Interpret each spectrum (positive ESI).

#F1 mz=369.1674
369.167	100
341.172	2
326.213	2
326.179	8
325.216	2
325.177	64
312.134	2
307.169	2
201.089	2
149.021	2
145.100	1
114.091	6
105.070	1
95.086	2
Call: Small ions: 114.091 C6H12NO+. No confident formula. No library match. tR 258 s.

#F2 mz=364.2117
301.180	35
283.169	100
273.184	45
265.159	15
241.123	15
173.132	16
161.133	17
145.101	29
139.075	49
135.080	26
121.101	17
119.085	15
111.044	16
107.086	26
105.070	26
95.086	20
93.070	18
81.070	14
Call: Small ions: 173.132 C13H17+, 161.133 C12H17+, 135.080 C9H11O+, 119.085 C9H11+, 111.044 C6H7O2+, 107.086 C8H11+, 105.070 C8H9+, 95.086 C7H11+, 93.070 C7H9+, 81.070 C6H9+. No confident formula. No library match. tR 260 s.

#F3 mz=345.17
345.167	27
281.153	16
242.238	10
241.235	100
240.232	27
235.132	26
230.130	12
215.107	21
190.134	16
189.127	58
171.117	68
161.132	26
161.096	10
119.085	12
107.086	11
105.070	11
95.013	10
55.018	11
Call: Small ions: 171.117 C13H15+, 161.132 C12H17+, 119.085 C9H11+, 107.086 C8H11+, 105.070 C8H9+, 95.013 C5H3O2+. No confident formula. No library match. tR 257 s.

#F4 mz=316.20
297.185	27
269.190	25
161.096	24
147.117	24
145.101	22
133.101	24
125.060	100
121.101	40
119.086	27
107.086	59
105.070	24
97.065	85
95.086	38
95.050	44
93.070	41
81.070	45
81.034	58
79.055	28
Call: Tentative composition C20H27O3+. What was isolated is the M+1 isotope of that ion. tR 260 s.

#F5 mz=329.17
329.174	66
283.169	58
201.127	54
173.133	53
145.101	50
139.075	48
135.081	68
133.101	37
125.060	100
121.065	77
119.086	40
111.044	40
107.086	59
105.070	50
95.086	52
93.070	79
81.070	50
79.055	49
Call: Small ions: 173.133 C13H17+, 135.081 C9H11O+, 125.060 C7H9O2+, 121.065 C8H9O+, 119.086 C9H11+, 111.044 C6H7O2+, 107.086 C8H11+, 105.070 C8H9+, 95.086 C7H11+, 93.070 C7H9+, 81.070 C6H9+, 79.055 C6H7+. No confident formula. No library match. tR 259 s.

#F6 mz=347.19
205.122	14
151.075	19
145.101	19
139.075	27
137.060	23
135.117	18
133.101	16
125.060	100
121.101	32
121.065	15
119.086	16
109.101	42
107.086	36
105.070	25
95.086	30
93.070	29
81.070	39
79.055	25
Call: Small ions: 125.060 C7H9O2+, 121.065 C8H9O+, 119.086 C9H11+, 109.101 C8H13+, 107.086 C8H11+, 105.070 C8H9+, 95.086 C7H11+, 93.070 C7H9+, 81.070 C6H9+, 79.055 C6H7+. No confident formula. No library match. tR 259 s.

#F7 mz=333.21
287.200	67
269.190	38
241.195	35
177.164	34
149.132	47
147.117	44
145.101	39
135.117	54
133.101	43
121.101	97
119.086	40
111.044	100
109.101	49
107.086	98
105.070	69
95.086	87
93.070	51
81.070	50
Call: Small ions: 149.132 C11H17+, 119.086 C9H11+, 111.044 C6H7O2+, 109.101 C8H13+, 107.086 C8H11+, 105.070 C8H9+, 95.086 C7H11+, 93.070 C7H9+, 81.070 C6H9+. No confident formula. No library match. tR 257 s.

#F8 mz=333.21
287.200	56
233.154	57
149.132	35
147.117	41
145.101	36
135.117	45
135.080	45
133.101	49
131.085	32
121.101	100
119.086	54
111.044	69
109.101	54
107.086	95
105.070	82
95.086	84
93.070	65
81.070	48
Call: Small ions: 149.132 C11H17+, 119.086 C9H11+, 111.044 C6H7O2+, 109.101 C8H13+, 107.086 C8H11+, 105.070 C8H9+, 95.086 C7H11+, 93.070 C7H9+, 81.070 C6H9+. No confident formula. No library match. tR 260 s.

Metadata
Organism or sample type: Euphorbiaceae
Acquired on: Q-Exactive Plus
Preparation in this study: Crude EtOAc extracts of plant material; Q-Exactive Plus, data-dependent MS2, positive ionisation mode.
Material: plant crude extract
Extract: ethyl acetate
Setting: New Caledonia
Method: Q-Exactive Plus, ddMS2, positive mode
Study: New Caledonian Euphorbiaceae part1
Keywords: euphorbiaceae, new-caledonia
